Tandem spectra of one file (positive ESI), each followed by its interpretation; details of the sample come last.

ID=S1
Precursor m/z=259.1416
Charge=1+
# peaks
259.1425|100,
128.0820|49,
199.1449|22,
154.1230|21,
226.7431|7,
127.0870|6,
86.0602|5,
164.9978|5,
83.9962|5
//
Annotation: Composition C13H20N2NaO2+; not identified further. Another ion of the same compound would help confirm this. Elutes at 0.8 min.

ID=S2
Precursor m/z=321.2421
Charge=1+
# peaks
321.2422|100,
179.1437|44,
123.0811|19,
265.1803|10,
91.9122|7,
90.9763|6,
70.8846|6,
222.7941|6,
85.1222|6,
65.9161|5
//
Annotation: Likely formula C20H32O3 ([M+H]+, ion C20H33O3+). A better scan would help confirm this. Estimated probability 0.78. Elutes at 6.4 min.
Peaks:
123.0811: C8H11O+ loss of C12H22O2
179.1437: C12H19O+ loss of C8H14O2
265.1803: C16H25O3+ loss of C4H8
321.2422: precursor

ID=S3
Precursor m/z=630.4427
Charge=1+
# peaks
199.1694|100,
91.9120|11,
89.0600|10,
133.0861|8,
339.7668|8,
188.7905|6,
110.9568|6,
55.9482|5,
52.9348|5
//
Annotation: [M+NH4]+ of C30H60O12, probably CCCCCCCCCC(=O)OCCOCCOCCOCCOCCOCCOCCOCCOCCOCCO. Likely class: Fatty Acyls. Estimated probability 0.72. Elutes at 6.0 min.
Peaks:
89.0600: C4H9O2+ (piece *CCOCCO)
133.0861: C6H13O3+ (piece *CCOCCOCCO)
199.1694: C12H23O2+ (piece *CCOC(=O)CCCCCCCCC)
Ranked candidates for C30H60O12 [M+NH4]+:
CCCCCCCCCC(=O)OCCOCCOCCOCCOCCOCCOCCOCCOCCOCCO 0.72
something else 0.28

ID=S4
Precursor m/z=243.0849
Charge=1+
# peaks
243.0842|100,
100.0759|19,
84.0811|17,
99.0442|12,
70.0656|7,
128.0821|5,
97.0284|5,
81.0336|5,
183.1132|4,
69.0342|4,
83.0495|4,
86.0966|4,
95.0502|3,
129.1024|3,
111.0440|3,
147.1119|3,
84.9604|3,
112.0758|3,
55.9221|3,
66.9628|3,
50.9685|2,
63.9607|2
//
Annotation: Low-mass fragments fit 128.0821 C5H10N3O+, 112.0758 C6H10NO+, 111.0440 C6H7O2+, 100.0759 C5H10NO+, 99.0442 C5H7O2+, 97.0284 C5H5O2+, 84.0811 C5H10N+, 83.0495 C5H7O+, 81.0336 C5H5O+, 70.0656 C4H8N+, 69.0342 C4H5O+. Elutes at 0.5 min.

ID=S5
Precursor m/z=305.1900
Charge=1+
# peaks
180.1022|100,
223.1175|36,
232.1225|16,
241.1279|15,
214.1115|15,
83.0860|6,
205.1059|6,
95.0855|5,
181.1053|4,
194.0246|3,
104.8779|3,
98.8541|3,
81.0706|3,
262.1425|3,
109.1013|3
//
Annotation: Low-mass fragments fit 95.0855 C7H11+, 83.0860 C6H11+. Elutes at 4.9 min.

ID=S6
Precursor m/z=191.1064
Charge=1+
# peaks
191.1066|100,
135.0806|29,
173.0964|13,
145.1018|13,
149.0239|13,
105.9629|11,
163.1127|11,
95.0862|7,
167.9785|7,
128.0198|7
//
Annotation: Likely formula C12H14O2 ([M+H]+, ion C12H15O2+). Estimated probability 0.77. Elutes at 5.1 min.
Peaks:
95.0862: C7H11+ loss of C5H4O2
135.0806: C9H11O+ loss of C3H4O
145.1018: C11H13+ loss of CH2O2
163.1127: C11H15O+ loss of CO
173.0964: C12H13O+ loss of H2O
191.1066: precursor

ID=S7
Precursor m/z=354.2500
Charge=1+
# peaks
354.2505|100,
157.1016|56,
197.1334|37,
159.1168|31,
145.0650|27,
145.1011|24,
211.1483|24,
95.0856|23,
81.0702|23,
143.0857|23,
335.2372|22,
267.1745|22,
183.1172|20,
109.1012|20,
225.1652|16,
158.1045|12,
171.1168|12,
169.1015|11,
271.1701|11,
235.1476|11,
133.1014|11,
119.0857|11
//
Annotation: Ranked ion formulas (unconfirmed): C16H36NO7+, score 0.21. Low-mass fragments fit 171.1168 C13H15+, 159.1168 C12H15+, 145.1011 C11H13+, 143.0857 C11H11+, 133.1014 C10H13+, 119.0857 C9H11+, 109.1012 C8H13+, 95.0856 C7H11+, 81.0702 C6H9+. Elutes at 4.0 min.

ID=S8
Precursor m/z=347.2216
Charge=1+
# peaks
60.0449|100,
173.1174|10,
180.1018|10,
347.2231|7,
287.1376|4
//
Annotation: Composition C21H31O4+; not identified further. A better scan would help confirm this. Some main peaks are unassigned, so the spectrum may be mixed. Elutes at 3.8 min.

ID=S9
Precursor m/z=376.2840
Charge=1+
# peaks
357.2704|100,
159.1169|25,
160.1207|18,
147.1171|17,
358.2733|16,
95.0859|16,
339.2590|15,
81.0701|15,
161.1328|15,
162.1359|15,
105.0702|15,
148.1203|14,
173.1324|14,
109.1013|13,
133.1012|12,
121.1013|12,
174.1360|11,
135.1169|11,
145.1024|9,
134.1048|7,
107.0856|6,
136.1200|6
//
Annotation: Tentative composition C23H38NO3+. Elutes at 4.6 min.

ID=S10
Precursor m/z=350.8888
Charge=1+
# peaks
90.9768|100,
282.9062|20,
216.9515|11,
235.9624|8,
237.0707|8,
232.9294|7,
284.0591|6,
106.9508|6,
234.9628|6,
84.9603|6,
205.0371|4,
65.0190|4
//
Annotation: Likely inorganic or metal-containing ion. Estimated probability 0.80. Elutes at 0.2 min.

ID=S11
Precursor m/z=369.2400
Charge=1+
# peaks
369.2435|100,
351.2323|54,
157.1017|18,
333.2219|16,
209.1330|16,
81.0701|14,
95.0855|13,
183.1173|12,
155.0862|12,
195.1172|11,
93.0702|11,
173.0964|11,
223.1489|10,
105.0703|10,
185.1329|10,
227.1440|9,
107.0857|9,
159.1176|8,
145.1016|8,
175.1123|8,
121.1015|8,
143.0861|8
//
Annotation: Low-mass fragments fit 159.1176 C12H15+, 157.1017 C12H13+, 155.0862 C12H11+, 145.1016 C11H13+, 143.0861 C11H11+, 121.1015 C9H13+, 107.0857 C8H11+, 105.0703 C8H9+, 95.0855 C7H11+, 93.0702 C7H9+, 81.0701 C6H9+. Elutes at 4.0 min.

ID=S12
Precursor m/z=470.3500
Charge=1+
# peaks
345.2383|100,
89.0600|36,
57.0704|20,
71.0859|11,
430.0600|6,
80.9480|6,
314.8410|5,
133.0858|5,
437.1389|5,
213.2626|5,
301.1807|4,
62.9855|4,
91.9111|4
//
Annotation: Low-mass fragments fit 89.0600 C4H9O2+, 71.0859 C5H11+, 57.0704 C4H9+. Elutes at 6.9 min.

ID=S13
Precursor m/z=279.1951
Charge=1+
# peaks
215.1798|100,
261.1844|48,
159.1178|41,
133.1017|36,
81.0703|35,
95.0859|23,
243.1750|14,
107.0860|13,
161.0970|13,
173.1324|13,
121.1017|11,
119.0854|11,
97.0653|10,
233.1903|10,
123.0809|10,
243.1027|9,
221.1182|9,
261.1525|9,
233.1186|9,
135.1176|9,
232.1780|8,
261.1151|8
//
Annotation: Likely formula C17H26O3 ([M+H]+, ion C17H27O3+). Estimated probability 0.73. Elutes at 3.8 min.
Peaks:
81.0703: C6H9+ loss of C11H18O3
95.0859: C7H11+ loss of C10H16O3
97.0653: C6H9O+ loss of C11H18O2
107.0860: C8H11+ loss of C9H16O3
119.0854: C9H11+ loss of C8H16O3
121.1017: C9H13+ loss of C8H14O3
123.0809: C8H11O+ loss of C9H16O2
133.1017: C10H13+ loss of C7H14O3
135.1176: C10H15+ loss of C7H12O3
159.1178: C12H15+ loss of C5H12O3
161.0970: C11H13O+ loss of C6H14O2
173.1324: C13H17+ loss of C4H10O3
215.1798: C16H23+ loss of CH2O2 + H2O
221.1182: C13H17O3+ loss of C4H10
233.1903: C16H25O+ loss of CH2O2
243.1750: C17H23O+ loss of 2 H2O
261.1844: C17H25O2+ loss of H2O

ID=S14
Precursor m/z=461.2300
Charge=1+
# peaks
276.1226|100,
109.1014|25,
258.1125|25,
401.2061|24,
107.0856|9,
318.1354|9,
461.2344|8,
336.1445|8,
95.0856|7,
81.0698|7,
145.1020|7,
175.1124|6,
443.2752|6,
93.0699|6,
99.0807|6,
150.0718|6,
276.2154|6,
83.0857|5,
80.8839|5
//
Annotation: Tentative composition C24H38KO6+. Another ion of the same compound would help confirm this. Some main peaks are unassigned, so the spectrum may be mixed. Elutes at 3.9 min.

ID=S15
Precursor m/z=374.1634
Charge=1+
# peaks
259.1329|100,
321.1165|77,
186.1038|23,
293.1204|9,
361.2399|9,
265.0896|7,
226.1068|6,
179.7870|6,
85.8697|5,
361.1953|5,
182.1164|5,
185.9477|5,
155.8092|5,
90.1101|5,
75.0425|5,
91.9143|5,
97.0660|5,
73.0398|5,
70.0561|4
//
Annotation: Likely formula C17H24O6S ([M+NH4]+, ion C17H28NO6S+). Estimated probability 0.90. Elutes at 3.3 min.
Peaks:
186.1038: C13H14O+•
226.1068: C11H16NO4+ loss of C6H12O2S
259.1329: C16H19O3+ loss of CH9NO3S
265.0896: C14H17O3S+ loss of C3H11NO3
293.1204: C16H21O3S+ loss of CH7NO3
321.1165: C17H21O4S+ loss of 2 H2O + NH3

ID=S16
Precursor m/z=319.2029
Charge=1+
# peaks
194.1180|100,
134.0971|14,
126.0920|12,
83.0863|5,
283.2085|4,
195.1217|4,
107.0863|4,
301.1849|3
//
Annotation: Tentative composition C21H28NaO+. Another ion of the same compound would help confirm this. Some main peaks are unassigned, so the spectrum may be mixed. Elutes at 3.4 min.

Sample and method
Species: Rattus norvegicus
Acquired on: Q Exactive
Preparation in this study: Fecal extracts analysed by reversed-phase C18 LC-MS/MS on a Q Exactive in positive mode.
Material: feces
Treatment: prebiotic diet
Setting: normal light-dark cycle
Project: ONR Primary - Rat - fecal
